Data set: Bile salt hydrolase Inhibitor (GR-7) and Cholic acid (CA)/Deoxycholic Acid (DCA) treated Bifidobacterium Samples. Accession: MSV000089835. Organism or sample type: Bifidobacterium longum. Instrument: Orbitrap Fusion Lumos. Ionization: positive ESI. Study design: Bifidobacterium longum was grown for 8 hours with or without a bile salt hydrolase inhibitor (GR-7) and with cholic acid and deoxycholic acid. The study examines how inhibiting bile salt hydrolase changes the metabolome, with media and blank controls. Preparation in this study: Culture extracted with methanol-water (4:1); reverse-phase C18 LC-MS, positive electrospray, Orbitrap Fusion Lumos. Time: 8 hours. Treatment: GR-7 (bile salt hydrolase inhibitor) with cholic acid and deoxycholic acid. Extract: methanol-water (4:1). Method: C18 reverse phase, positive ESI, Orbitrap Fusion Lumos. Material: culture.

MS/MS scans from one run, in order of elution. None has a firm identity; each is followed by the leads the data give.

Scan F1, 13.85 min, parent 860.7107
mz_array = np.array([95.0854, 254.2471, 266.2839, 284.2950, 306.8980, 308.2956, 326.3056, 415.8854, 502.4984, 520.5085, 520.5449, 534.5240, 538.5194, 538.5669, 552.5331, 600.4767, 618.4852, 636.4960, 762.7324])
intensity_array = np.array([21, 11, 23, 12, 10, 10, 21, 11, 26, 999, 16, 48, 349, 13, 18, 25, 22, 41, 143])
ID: Ion formula probably C49H99NO8P+.
Assigned peaks: 520.5085 C34H66NO2+; 534.5240 C35H68NO2+; 538.5194 C34H68NO3+; 636.4960 C34H71NO7P+; 762.7324 C49H96NO4+ loss of H3PO4

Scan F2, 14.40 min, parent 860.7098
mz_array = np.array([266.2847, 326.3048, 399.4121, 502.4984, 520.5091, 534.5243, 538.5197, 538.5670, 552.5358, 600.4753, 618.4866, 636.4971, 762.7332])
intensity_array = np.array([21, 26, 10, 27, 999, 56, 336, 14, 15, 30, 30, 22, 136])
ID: Ion formula probably C49H99NO8P+.
Assigned peaks: 520.5091 C34H66NO2+; 534.5243 C35H68NO2+; 538.5197 C34H68NO3+; 762.7332 C49H96NO4+ loss of H3PO4

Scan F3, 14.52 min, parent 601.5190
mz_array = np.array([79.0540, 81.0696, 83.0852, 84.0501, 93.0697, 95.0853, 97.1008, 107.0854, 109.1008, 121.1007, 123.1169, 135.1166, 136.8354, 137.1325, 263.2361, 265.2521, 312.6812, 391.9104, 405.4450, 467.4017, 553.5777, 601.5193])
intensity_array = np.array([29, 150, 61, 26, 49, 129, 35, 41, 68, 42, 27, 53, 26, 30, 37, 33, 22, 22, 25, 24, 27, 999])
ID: Ion C39H69O4+, likely [M+H-H2O]+ of C39H70O5; structure open. Class: Glycerolipids.
Assigned peaks: 79.0540 C6H7+; 81.0696 C6H9+; 83.0852 C6H11+; 93.0697 C7H9+; 95.0853 C7H11+; 97.1008 C7H13+; 107.0854 C8H11+; 109.1008 C8H13+; 121.1007 C9H13+; 123.1169 C9H15+; 135.1166 C10H15+; 137.1325 C10H17+; 263.2361 C18H31O+; 265.2521 C18H33O+; 405.4450 C29H57+; 601.5193 C39H69O4+ (precursor)

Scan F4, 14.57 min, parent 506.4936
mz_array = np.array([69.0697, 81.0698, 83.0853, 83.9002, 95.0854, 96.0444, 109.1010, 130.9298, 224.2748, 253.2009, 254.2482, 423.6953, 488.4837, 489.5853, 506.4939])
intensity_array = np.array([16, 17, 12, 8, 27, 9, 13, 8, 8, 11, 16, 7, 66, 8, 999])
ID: Ion formula probably C33H64NO2+.

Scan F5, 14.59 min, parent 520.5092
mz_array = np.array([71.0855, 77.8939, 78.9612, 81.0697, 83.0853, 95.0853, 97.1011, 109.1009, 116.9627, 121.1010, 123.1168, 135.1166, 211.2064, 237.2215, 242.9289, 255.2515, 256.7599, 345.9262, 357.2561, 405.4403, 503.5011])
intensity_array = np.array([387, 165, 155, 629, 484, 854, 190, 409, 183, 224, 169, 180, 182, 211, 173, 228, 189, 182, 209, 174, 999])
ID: By mass alone: 135.1166 C10H15+, 123.1168 C9H15+, 121.1010 C9H13+, 109.1009 C8H13+, 97.1011 C7H13+, 95.0853 C7H11+, 83.0853 C6H11+, 81.0697 C6H9+, 71.0855 C5H11+.

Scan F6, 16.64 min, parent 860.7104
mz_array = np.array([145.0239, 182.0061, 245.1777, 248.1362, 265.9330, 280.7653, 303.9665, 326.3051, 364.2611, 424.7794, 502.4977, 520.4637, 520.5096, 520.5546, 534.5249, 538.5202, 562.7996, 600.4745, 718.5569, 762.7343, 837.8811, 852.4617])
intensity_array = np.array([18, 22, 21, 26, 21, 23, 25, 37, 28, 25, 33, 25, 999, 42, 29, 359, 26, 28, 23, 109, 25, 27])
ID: Ion formula probably C49H99NO8P+.
Assigned peaks: 520.5096 C34H66NO2+; 538.5202 C34H68NO3+; 762.7343 C49H96NO4+ loss of H3PO4

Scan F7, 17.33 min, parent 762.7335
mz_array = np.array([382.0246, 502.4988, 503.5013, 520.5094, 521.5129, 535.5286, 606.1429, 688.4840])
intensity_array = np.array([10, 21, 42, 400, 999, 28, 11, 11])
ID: Ion formula probably C49H96NO4+. This scan alone may not settle the call.

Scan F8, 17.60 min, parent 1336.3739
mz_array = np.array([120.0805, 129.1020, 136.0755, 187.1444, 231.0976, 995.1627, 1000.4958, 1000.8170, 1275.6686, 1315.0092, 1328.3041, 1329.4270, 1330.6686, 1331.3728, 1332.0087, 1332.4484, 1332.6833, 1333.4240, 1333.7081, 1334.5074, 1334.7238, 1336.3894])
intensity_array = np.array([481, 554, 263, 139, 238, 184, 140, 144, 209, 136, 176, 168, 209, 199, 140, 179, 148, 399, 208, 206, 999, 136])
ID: By mass alone: 136.0755 C8H10NO+, 129.1020 C6H13N2O+, 120.0805 C8H10N+.

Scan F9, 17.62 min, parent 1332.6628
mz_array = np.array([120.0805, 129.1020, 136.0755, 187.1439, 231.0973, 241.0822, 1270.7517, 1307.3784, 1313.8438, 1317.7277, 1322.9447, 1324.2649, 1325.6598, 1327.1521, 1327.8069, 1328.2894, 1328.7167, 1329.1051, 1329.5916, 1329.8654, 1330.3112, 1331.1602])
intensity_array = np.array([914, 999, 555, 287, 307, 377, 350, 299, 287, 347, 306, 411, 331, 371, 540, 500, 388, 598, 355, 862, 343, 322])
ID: By mass alone: 136.0755 C8H10NO+, 129.1020 C6H13N2O+, 120.0805 C8H10N+.

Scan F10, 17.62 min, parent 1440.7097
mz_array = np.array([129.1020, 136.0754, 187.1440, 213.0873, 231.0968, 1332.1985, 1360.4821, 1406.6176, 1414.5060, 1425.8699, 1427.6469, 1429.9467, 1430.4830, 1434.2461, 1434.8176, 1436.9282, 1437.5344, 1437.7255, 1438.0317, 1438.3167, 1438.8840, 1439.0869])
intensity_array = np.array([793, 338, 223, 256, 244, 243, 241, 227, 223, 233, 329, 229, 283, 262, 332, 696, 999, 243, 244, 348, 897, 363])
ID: By mass alone: 136.0754 C8H10NO+, 129.1020 C6H13N2O+.

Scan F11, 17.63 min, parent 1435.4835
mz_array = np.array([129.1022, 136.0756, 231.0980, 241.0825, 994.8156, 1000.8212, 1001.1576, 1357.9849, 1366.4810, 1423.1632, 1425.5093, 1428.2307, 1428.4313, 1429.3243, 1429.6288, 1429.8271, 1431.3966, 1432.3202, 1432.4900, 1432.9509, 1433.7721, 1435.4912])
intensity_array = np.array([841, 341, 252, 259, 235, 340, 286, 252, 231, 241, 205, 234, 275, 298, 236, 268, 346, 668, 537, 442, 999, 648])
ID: By mass alone: 136.0756 C8H10NO+, 129.1022 C6H13N2O+.

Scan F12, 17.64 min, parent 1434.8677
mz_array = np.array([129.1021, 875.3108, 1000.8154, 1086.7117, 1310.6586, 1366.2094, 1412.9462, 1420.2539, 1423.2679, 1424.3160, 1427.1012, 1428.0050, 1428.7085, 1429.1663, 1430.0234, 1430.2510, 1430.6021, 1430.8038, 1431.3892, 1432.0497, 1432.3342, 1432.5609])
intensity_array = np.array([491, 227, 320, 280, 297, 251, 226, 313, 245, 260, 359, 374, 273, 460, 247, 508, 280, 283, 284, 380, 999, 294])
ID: By mass alone: 129.1021 C6H13N2O+.

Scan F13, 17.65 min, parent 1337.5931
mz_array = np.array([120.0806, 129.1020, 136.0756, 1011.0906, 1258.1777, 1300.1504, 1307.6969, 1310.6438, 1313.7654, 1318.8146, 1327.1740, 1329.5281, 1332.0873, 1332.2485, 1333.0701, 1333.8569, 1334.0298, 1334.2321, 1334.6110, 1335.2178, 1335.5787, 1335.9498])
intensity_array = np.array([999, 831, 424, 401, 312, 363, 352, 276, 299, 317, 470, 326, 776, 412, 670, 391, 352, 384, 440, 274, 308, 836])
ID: By mass alone: 136.0756 C8H10NO+, 129.1020 C6H13N2O+, 120.0806 C8H10N+.

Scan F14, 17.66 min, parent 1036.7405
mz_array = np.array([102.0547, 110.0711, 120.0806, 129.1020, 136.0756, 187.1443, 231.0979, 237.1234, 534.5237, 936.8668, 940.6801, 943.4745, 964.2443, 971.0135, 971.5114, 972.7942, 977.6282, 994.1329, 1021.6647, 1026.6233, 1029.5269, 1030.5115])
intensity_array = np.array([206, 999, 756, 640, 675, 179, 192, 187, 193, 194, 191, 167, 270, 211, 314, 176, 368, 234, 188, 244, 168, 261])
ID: By mass alone: 136.0756 C8H10NO+, 129.1020 C6H13N2O+, 120.0806 C8H10N+, 110.0711 C5H8N3+, 102.0547 C4H8NO2+.

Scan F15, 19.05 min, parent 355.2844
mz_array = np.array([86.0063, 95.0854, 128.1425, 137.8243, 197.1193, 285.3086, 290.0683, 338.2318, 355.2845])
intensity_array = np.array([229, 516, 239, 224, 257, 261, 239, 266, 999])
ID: Ion formula probably C21H39O4+.
